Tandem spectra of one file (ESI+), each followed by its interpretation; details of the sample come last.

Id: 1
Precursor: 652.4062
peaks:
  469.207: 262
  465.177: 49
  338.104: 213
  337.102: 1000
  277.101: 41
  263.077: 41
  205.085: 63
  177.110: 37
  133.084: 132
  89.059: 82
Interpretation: Tentative composition C28H62NO15+. RT 3.5 min.

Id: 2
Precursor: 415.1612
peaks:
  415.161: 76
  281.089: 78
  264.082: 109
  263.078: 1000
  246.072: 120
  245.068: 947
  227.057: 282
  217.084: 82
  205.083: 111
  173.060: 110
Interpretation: Candidate ion formulas, none certain: C20H23N4O6+ (score 0.13, explains 95%). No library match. RT 3.5 min.

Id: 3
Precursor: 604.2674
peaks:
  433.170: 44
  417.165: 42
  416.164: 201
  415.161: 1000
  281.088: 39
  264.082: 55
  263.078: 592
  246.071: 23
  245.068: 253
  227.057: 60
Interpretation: Tentative composition C30H39N5NaO7+. This ion alone may not settle the call. Confidence 0.71. RT 3.5 min.

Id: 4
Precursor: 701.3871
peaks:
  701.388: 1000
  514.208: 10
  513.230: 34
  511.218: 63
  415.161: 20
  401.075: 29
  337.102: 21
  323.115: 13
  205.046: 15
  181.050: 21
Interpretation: Tentative composition C30H62NaO16+. This ion alone may not settle the call. RT 3.6 min.

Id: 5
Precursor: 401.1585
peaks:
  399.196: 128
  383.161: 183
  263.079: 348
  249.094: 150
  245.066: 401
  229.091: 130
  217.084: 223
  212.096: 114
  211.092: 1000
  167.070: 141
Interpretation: Tentative composition C22H25O7+. Some main peaks are unassigned, so the spectrum may be mixed. RT 3.6 min.

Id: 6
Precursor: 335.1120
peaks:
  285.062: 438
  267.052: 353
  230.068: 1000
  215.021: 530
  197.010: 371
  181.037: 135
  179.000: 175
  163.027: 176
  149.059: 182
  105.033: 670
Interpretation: Likely metal adduct ion. Confidence 0.52. RT 3.7 min.

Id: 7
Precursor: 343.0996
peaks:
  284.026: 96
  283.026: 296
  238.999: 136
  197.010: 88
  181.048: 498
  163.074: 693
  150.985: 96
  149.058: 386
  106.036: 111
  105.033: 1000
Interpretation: Likely formula C15H20O10 ([M+H-H2O]+, ion C15H19O9+). This scan alone may not settle the call. Confidence 0.77. RT 3.8 min.
Possible structures (probability): 0.49 COc1cc(C(=O)OCC2OC(O)C(O)C(O)C2O)cc(OC)c1O as [M+H-H2O]+; 0.08 Benzoic acid + 1O, 2MeO, O-Hex, COc1cc(C(=O)OC2OC(CO)C(O)C(O)C2O)cc(OC)c1O as [M+H-H2O]+; 0.03 COc1cc2cc(OC)c1OC1OC(COC2=O)C(O)C(O)C1O as [M+H]+; 0.40 other
Peak formulas, by exact mass: 197.010 C8H5O6+; 181.048 C9H9O4+; 163.074 C10H11O2+; 149.058 C9H9O2+; 105.033 C7H5O+

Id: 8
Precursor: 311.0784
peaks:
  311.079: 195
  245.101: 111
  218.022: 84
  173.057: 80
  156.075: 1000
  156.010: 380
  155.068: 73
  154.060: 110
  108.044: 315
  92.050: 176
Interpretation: [M+H]+ of C12H14N4O4S, probably Sulfadimethoxine, COc1cc(NS(=O)(=O)c2ccc(N)cc2)nc(OC)n1. Likely class: Benzene and substituted derivatives. This scan alone may not settle the call. Confidence 0.72. RT 3.9 min.
Possible structures for C12H14N4O4S [M+H]+ (probability): 0.72 Sulfadimethoxine, COc1cc(NS(=O)(=O)c2ccc(N)cc2)nc(OC)n1; 0.08 sulphamoprine, COc1cc(OC)nc(NS(=O)(=O)c2ccc(N)cc2)n1; 0.05 Sulfadoxine, COc1ncnc(NS(=O)(=O)c2ccc(N)cc2)c1OC; 0.15 other
Peak formulas, by exact mass: 311.079 C12H15N4O4S+ precursor; 245.101 C12H13N4O2+ loss of H2O2S; 173.057 C6H9N2O4+; 156.075 C6H10N3O2+ (piece *Nc1cc(OC)nc(OC)n1); 154.060 C6H8N3O2+ (piece *Nc1cc(OC)nc(OC)n1); 108.044 C6H6NO+; 92.050 C6H6N+ (piece *c1ccc(N)cc1)

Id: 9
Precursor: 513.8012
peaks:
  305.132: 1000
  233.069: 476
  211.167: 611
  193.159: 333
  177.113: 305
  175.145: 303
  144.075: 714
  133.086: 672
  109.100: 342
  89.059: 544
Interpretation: By mass alone: 144.075 C5H10N3O2+, 89.059 C4H9O2+. Commonly read as 89.059 (polyethylene glycol unit), though other structures fit. No formula scored well. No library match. RT 3.9 min.

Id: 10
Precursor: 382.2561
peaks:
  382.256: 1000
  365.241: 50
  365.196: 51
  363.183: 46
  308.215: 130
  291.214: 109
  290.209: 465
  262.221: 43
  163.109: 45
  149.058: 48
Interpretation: Ion formula C21H36NO5+; adduct and structure open. This scan alone may not settle the call. Confidence 0.92. RT 4.1 min.

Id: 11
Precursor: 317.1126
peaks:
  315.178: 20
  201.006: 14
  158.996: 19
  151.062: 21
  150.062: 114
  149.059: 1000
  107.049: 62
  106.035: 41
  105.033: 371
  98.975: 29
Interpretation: Likely formula C15H21ClO5 ([M+H]+, ion C15H22ClO5+). This scan alone may not settle the call. Confidence 0.76. RT 4.1 min.
Possible structures for C15H21ClO5 [M+H]+ (probability): 0.10 2-[2-[2-(2-chloroethoxy)ethoxy]ethoxy]ethyl benzoate, O=C(OCCOCCOCCOCCCl)c1ccccc1 (in silico); 0.90 other
Peak formulas, by exact mass: 149.059 C9H9O2+; 107.049 C7H7O+; 105.033 C7H5O+

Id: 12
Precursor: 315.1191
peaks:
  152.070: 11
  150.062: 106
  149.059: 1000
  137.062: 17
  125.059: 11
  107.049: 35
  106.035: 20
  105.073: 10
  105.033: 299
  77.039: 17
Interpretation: [M+H]+ of C18H18O5, probably Diethylene glycol dibenzoate, O=C(OCCOCCOC(=O)c1ccccc1)c1ccccc1. This scan alone may not settle the call. Confidence 0.78. RT 4.1 min.
Possible structures for C18H18O5 [M+H]+ (probability): 0.78 Diethylene glycol dibenzoate, O=C(OCCOCCOC(=O)c1ccccc1)c1ccccc1; 0.22 other
Peak formulas, by exact mass: 149.059 C9H9O2+ (piece *CCOC(=O)c1ccccc1); 105.033 C7H5O+ benzoyl

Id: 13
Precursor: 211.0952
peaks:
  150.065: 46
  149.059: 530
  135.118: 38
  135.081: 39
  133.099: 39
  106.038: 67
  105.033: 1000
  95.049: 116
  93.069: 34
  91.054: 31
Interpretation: [M+H]+ of C11H14O4, probably 2-(2-Hydroxyethoxy)ethyl benzoate, O=C(OCCOCCO)c1ccccc1. Likely class: Benzene and substituted derivatives. Confidence 0.74. RT 4.1 min.
Possible structures for C11H14O4 [M+H]+ (probability): 0.74 2-(2-Hydroxyethoxy)ethyl benzoate, O=C(OCCOCCO)c1ccccc1; 0.26 other
Peak formulas, by exact mass: 149.059 C9H9O2+ (piece *CCOC(=O)c1ccccc1); 105.033 C7H5O+ benzoyl; 95.049 C6H7O+

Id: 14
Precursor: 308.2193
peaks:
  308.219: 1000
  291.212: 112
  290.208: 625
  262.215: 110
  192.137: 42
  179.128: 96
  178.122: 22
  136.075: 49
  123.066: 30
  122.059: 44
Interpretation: Ion formula C18H30NO3+; adduct and structure open. This scan alone may not settle the call. RT 4.2 min.

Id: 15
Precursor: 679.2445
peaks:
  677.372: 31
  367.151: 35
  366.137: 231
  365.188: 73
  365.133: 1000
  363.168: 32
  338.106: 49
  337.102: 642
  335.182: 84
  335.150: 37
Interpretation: Candidate ion formulas, none certain: C29H43O18+ (score 0.41, explains 93%). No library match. RT 4.3 min.

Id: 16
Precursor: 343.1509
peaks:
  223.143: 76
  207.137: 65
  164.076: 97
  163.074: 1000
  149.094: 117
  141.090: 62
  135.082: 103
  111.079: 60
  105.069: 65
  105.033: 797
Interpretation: [M+H]+ of C20H22O5; a weak lead is Di(propylene glycol) dibenzoate, CC(COCC(C)OC(=O)c1ccccc1)OC(=O)c1ccccc1 or something close to it. This scan alone may not settle the call. Confidence 0.62. RT 4.3 min.
Possible structures for C20H22O5 [M+H]+ (probability): 0.29 Di(propylene glycol) dibenzoate, CC(COCC(C)OC(=O)c1ccccc1)OC(=O)c1ccccc1; 0.14 3-(3-benzoyloxypropoxy)propyl benzoate, O=C(OCCCOCCCOC(=O)c1ccccc1)c1ccccc1; 0.11 2-(2-benzoyloxypropoxy)propyl benzoate, CC(COC(=O)c1ccccc1)OCC(C)OC(=O)c1ccccc1; 0.05 2-(1-benzoyloxypropan-2-yloxy)propyl benzoate, CC(COC(=O)c1ccccc1)OC(C)COC(=O)c1ccccc1; 0.41 other
Peak formulas, by exact mass: 207.137 C13H19O2+; 163.074 C10H11O2+; 149.094 C10H13O+; 141.090 C8H13O2+; 135.082 C9H11O+; 111.079 C7H11O+; 105.069 C8H9+; 105.033 C7H5O+

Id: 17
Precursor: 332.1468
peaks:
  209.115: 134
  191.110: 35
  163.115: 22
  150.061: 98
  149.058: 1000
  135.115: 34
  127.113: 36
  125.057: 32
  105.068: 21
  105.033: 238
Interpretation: Ion formula C18H22NO5+; adduct and structure open. This scan alone may not settle the call. Some main peaks are unassigned, so the spectrum may be mixed. RT 4.3 min.

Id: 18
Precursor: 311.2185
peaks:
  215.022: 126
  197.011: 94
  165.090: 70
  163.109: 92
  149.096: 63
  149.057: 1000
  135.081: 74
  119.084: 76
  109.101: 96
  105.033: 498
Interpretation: Tentative composition C18H31O4+. This scan alone may not settle the call. Some main peaks are unassigned, so the spectrum may be mixed. RT 4.4 min.

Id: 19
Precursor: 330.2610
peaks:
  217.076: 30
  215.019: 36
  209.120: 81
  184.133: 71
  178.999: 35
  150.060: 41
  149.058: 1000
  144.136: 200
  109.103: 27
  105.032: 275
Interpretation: Tentative composition C18H36NO4+. This scan alone may not settle the call. Confidence 0.84. RT 4.5 min.
Peak formulas, by exact mass: 184.133 C10H18NO2+; 149.058 C9H9O2+; 105.032 C7H5O+

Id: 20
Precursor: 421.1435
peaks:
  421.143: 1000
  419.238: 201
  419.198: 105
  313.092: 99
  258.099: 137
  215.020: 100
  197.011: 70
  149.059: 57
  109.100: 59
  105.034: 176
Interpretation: Tentative composition C19H26NaO9+. This scan alone may not settle the call. Confidence 0.73. RT 4.5 min.
Peak formulas, by exact mass: 421.143 C19H26NaO9+ precursor; 215.020 C8H7O7+; 105.034 C7H5O+

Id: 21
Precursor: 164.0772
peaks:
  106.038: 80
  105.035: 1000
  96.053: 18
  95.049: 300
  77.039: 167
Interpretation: Ion formula C10H11O2+; adduct and structure open. The selected precursor is its M+1 isotope peak. Confidence 0.95. RT 4.5 min.

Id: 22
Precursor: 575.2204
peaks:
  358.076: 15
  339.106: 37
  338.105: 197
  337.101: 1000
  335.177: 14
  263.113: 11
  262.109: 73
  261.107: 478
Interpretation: Tentative composition C31H36NaO9+. Some main peaks are unassigned, so the spectrum may be mixed. RT 4.6 min.

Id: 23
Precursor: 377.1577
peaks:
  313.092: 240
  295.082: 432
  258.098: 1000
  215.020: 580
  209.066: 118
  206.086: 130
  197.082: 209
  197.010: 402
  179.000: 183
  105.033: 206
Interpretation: Candidate ion formulas, none certain: C16H29N2O4S2+ (score 0.10, explains 95%). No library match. RT 4.6 min.

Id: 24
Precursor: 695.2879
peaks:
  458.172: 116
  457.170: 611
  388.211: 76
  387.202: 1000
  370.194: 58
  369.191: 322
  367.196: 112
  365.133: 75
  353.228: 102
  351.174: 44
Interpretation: Candidate ion formulas, none certain: C41H43O10+ (score 0.16, explains 95%). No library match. RT 4.7 min.

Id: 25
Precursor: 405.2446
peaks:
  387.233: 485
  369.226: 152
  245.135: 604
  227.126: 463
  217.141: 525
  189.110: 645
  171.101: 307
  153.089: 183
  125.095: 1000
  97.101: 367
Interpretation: Tentative composition C20H37O8+. RT 4.7 min.
Peak formulas, by exact mass: 369.226 C20H33O6+ loss of 2 H2O; 227.126 C12H19O4+; 217.141 C11H21O4+; 171.101 C9H15O3+; 125.095 C8H13O+; 97.101 C7H13+

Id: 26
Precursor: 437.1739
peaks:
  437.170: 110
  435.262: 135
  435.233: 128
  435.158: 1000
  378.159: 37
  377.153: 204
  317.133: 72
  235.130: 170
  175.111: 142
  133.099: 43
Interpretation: Likely formula C20H30O9 ([M+Na]+, ion C20H30NaO9+). Some main peaks are unassigned, so the spectrum may be mixed. RT 4.8 min.

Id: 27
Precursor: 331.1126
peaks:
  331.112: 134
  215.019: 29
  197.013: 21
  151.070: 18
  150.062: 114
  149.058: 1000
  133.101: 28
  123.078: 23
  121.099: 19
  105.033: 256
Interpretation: Likely formula C16H20O6 ([M+Na]+, ion C16H20NaO6+). Confidence 0.84. RT 4.8 min.
Possible structures for C16H20O6 [M+Na]+ (probability): 0.09 2-[2-(2-prop-2-enoyloxyethoxy)ethoxy]ethyl benzoate, C=CC(=O)OCCOCCOCCOC(=O)c1ccccc1; 0.08 CCOC(=O)CC1(C2(c3ccccc3)OCCO2)OCCO1; 0.83 other

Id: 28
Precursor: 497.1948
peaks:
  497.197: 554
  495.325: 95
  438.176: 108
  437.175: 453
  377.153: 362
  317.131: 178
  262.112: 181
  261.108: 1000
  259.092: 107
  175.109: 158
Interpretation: Likely metal adduct ion. Confidence 0.51. RT 4.9 min.

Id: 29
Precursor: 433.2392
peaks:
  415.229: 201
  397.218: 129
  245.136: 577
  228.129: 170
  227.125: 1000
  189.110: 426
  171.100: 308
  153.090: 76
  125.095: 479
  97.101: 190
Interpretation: Tentative composition C21H37O9+. This scan alone may not settle the call. Some main peaks are unassigned, so the spectrum may be mixed. RT 4.9 min.

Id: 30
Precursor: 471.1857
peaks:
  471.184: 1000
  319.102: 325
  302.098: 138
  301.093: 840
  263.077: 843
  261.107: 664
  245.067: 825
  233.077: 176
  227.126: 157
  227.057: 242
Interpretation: No formula scored well. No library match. RT 4.9 min.

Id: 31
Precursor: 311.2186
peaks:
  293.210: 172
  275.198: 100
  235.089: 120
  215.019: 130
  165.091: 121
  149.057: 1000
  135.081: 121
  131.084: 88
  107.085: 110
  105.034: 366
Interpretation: Likely formula C18H30O4 ([M+H]+, ion C18H31O4+). Some main peaks are unassigned, so the spectrum may be mixed. RT 5.0 min.

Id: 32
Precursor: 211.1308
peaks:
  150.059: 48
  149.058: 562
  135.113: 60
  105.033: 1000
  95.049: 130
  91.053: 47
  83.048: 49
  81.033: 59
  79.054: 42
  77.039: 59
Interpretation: Likely formula C12H18O3 ([M+H]+, ion C12H19O3+). This scan alone may not settle the call. Confidence 0.71. RT 5.0 min.
Peak formulas, by exact mass: 105.033 C7H5O+; 95.049 C6H7O+; 91.053 C7H7+; 83.048 C5H7O+; 81.033 C5H5O+; 79.054 C6H7+; 77.039 C6H5+

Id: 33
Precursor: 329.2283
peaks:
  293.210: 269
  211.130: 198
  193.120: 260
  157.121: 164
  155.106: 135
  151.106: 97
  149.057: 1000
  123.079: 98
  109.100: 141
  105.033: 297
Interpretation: Ion formula C18H33O5+; adduct and structure open. Some main peaks are unassigned, so the spectrum may be mixed. RT 5.0 min.

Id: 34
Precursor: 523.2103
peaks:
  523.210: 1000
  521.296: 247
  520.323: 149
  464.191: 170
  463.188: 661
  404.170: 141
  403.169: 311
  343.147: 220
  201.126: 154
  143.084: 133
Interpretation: Tentative composition C24H36NaO11+. This scan alone may not settle the call. Some main peaks are unassigned, so the spectrum may be mixed. RT 5.0 min.

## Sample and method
Organism or sample type: Homo sapiens
Mass spectrometer: maXis
Preparation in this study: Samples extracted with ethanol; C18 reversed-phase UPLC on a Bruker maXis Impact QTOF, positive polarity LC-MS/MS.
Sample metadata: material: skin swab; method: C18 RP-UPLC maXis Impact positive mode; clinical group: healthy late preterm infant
